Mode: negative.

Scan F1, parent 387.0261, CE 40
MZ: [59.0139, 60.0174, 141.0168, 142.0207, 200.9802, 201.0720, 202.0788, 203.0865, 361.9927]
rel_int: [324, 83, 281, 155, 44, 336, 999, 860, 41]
Probably not a sample metabolite as such: salt cluster ion, C10H15O10Na4-. A better scan would help confirm this. RT = 4.6 min

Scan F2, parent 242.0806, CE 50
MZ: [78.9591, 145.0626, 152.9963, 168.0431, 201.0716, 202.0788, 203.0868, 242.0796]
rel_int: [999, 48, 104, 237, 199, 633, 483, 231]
Ion formula probably C7H17NO6P-. RT = 4.6 min.
Fragment ions: 78.9591: O3P-; 152.9963: C3H6O5P- (loss of C4H11NO); 168.0431: C4H11NO4P- (loss of C3H6O2); 242.0796: precursor

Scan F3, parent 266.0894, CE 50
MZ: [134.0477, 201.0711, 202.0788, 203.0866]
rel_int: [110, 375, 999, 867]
Ion formula probably C10H12N5O4-. Much of the strong signal is not assigned to this ion. RT = 4.6 min

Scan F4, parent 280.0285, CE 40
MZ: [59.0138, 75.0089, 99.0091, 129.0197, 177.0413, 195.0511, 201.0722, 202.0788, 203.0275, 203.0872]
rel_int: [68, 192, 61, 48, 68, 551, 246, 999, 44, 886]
By mass alone: 99.0091 C4H3O3-, 75.0089 C2H3O3-, 59.0138 C2H3O2-. No confident formula. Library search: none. RT = 4.6 min

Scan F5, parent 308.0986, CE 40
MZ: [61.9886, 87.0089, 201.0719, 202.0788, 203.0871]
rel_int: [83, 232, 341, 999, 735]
Ion formula probably C11H18NO9-. Much of the strong signal is not assigned to this ion. RT = 4.6 min

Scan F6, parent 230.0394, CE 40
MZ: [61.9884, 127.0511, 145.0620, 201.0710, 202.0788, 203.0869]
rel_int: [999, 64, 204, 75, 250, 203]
No confident formula. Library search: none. RT = 4.7 min

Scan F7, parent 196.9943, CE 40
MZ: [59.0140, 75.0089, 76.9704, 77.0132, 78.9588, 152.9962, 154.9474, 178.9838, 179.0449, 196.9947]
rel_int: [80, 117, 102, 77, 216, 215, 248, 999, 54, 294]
Neutral losses: H2O to 178.9838. Ranked ion formulas (unconfirmed): C5H9O4S2- (42% of fragment height). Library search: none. The spectrum may be mixed. RT = 4.7 min

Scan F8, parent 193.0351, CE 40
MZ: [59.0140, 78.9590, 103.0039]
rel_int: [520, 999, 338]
Ion formula probably C6H9O7-. The spectrum may be mixed. RT = 4.7 min

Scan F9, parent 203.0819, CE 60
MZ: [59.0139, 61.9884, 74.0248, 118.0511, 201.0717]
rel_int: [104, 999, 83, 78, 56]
By mass alone: 74.0248 C2H4NO2-, 59.0139 C2H3O2-. No confident formula. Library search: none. The spectrum may be mixed. RT = 4.7 min

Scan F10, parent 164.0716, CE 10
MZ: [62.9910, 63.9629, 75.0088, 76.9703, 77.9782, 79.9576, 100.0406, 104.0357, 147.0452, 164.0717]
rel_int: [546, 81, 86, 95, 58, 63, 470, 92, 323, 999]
Composition C9H10NO2-; not identified further. The spectrum may be mixed. RT = 4.7 min

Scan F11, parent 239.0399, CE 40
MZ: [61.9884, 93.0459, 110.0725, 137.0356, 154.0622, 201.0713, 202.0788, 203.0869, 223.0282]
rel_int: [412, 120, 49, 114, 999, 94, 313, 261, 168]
No confident formula. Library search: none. RT = 4.7 min

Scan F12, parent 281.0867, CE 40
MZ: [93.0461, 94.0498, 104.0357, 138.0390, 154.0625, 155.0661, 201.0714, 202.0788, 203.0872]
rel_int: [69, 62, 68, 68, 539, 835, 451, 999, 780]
By mass alone: 154.0625 C6H8N3O2-, 104.0357 C3H6NO3-, 93.0461 C5H5N2-. No confident formula. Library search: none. RT = 4.7 min

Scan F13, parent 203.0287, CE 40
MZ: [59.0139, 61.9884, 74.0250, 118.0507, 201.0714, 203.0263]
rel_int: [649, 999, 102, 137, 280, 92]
By mass alone: 74.0250 C2H4NO2-. No confident formula. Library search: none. The spectrum may be mixed. RT = 4.7 min

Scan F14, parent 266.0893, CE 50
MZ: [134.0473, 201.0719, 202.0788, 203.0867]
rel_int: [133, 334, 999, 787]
Ion formula probably C10H12N5O4-. Much of the strong signal is not assigned to this ion. RT = 4.7 min

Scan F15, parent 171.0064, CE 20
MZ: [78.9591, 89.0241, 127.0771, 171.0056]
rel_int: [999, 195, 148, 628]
Ion C3H8O6P-, likely [M-H]- of C3H9O6P; structure open. A better scan would help confirm this. RT = 4.7 min.
Chance of each structure for C3H9O6P [M-H]-: Glycerol 3-phosphate, O=P(O)(O)OCC(O)CO: 13%; 1,1-dihydroxypropan-2-yl dihydrogen phosphate, CC(OP(=O)(O)O)C(O)O: 8%; Glycerol 2-phosphate, O=P(O)(O)OC(CO)CO: 6%; 1,2-dihydroxypropyl dihydrogen phosphate, CC(O)C(O)OP(=O)(O)O: 3%; 2-hydroperoxypropyl dihydrogen phosphate, CC(COP(=O)(O)O)OO: 3%; not listed: 67%
Fragment ions: 78.9591: O3P- (loss of C3H8O3); 89.0241: C3H5O3- (loss of H3O3P); 171.0056: precursor

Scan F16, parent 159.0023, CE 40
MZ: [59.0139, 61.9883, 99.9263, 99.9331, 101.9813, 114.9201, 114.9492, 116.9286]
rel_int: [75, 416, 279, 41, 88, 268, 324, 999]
Likely inorganic or metal-containing ion. The spectrum may be mixed. RT = 4.7 min

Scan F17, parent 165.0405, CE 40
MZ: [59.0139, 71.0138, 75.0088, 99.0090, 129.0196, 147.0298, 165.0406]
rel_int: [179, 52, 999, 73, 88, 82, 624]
[M-H]- of C5H10O6, probably Xylonic acid, O=C(O)C(O)C(O)C(O)CO. Class: Organooxygen compounds. RT = 4.8 min.
Chance of each structure for C5H10O6 [M-H]-: Xylonic acid, O=C(O)C(O)C(O)C(O)CO: 77%; not listed: 23%
Fragment ions: 59.0139: C2H3O2- acetate or sugar cross-ring ion; 71.0138: C3H3O2- (loss of C2H6O4); 75.0088: C2H3O3- (loss of C3H6O3); 99.0090: C4H3O3- (loss of CH6O3); 129.0196: C5H5O4- (loss of 2 H2O); 147.0298: C5H7O5- (loss of H2O); 165.0406: precursor

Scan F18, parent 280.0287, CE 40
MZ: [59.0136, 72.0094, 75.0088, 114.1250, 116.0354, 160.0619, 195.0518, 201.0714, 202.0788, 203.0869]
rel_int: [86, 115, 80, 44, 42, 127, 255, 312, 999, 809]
By mass alone: 75.0088 C2H3O3-, 72.0094 C2H2NO2-, 59.0136 C2H3O2-. No confident formula. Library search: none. The spectrum may be mixed. RT = 4.8 min

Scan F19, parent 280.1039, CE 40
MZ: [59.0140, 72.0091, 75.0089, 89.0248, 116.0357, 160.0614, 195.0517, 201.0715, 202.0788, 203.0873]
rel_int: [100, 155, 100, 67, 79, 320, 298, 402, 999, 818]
By mass alone: 160.0614 C6H10NO4-, 116.0357 C4H6NO3-, 89.0248 C3H5O3-, 75.0089 C2H3O3-, 72.0091 C2H2NO2-, 59.0140 C2H3O2-. No confident formula. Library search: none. RT = 4.8 min

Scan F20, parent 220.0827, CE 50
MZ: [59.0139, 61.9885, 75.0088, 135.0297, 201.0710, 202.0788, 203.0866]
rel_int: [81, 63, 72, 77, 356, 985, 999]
Composition C8H14NO6-; not identified further. This ion alone may not settle the call. Much of the strong signal is not assigned to this ion. RT = 4.8 min

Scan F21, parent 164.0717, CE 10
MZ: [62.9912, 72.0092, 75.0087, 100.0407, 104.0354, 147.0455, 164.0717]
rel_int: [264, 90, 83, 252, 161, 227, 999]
Composition C9H10NO2-; not identified further. RT = 4.8 min.
Fragment ions: 72.0092: C2H2NO2- (loss of C7H8); 100.0407: C4H6NO2- (loss of C5H4); 147.0455: C9H7O2- (loss of NH3); 164.0717: precursor

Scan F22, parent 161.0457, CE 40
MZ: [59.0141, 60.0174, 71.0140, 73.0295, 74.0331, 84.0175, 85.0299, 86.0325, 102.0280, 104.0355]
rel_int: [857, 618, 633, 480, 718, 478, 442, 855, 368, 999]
Ion formula probably C6H9O5-. Much of the strong signal is not assigned to this ion. RT = 4.8 min

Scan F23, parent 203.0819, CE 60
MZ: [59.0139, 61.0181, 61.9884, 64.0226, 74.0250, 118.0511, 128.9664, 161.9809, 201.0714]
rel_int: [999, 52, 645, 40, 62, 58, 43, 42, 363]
By mass alone: 74.0250 C2H4NO2-, 59.0139 C2H3O2-. No confident formula. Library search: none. The spectrum may be mixed. RT = 4.8 min

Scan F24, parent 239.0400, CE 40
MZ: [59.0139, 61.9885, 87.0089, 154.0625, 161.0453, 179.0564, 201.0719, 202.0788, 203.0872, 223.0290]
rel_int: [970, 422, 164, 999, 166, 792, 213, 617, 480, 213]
Ion formula probably C7H11O9-. This ion alone may not settle the call. Much of the strong signal is not assigned to this ion. The spectrum may be mixed. RT = 4.8 min

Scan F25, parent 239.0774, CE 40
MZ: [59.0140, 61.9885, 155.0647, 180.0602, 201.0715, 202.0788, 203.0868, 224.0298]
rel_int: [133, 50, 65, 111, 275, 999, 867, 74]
Composition C8H15O8-; not identified further. This ion alone may not settle the call. Much of the strong signal is not assigned to this ion. RT = 4.8 min

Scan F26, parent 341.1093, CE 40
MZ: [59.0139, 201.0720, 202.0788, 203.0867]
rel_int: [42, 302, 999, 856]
Ranked ion formulas (unconfirmed): C15H22N2O3PS- (94% of fragment height). Top candidate: [M-H]- of C15H23N2O3PS. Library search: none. RT = 4.8 min

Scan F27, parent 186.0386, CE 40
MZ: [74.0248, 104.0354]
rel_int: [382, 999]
[M-H+HCOONa]- of C4H9NO3; best candidate, uncertain: threonine, CC(O)C(N)C(=O)O. This ion alone may not settle the call. RT = 4.8 min.
Fragment ions: 74.0248: C2H4NO2-; 104.0354: C3H6NO3- (loss of C2H3NaO2)

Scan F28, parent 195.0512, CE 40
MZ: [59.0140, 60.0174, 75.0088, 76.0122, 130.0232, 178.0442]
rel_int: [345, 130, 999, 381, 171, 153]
Tentatively Gluconic acid, O=C(O)C(O)C(O)C(O)C(O)CO or a related isomer (C6H12O7, [M-H]-). Class: Organooxygen compounds. RT = 4.8 min.
Chance of each structure for C6H12O7 [M-H]-: Gluconic acid, O=C(O)C(O)C(O)C(O)C(O)CO: 48%; 2-hydroperoxy-3,4,5,6-tetrahydroxyhexanal, O=CC(OO)C(O)C(O)C(O)CO: 5%; 6-(hydroxymethyl)oxane-2,2,3,4,5-pentol, OCC1OC(O)(O)C(O)C(O)C1O: 5%; 6-(hydroxymethyl)oxane-2,3,3,4,5-pentol, OCC1OC(O)C(O)(O)C(O)C1O: 4%; not listed: 38%
Fragment ions: 59.0140: C2H3O2-; 75.0088: C2H3O3-

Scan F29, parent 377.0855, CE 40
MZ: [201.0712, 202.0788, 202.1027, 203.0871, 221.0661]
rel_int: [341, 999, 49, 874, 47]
Ranked ion formulas (unconfirmed): C22H17O4S- (68% of fragment height). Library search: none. RT = 4.8 min

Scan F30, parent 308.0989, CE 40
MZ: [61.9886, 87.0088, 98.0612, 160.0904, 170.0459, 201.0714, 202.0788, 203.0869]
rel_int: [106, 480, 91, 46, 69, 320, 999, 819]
Ion formula probably C11H18NO9-. Much of the strong signal is not assigned to this ion. RT = 4.8 min

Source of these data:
Mass spectrometer: Thermo Orbitrap Exploris 120
Preparation in this study: Cells extracted with cold 80% methanol, sonicated, dried and reconstituted. HILIC (Z-HILIC) LC with Orbitrap Exploris 120, negative ESI, full scan m/z 70-1050 at 120000 resolution, data-dependent MS2.
Sample metadata: run type: pooled QC; chromatography: HILIC; Atlantis Premier BEH Z-HILIC Column (2.1 × 100 mm, 1.7 μm); material: Tumor cells
Dataset: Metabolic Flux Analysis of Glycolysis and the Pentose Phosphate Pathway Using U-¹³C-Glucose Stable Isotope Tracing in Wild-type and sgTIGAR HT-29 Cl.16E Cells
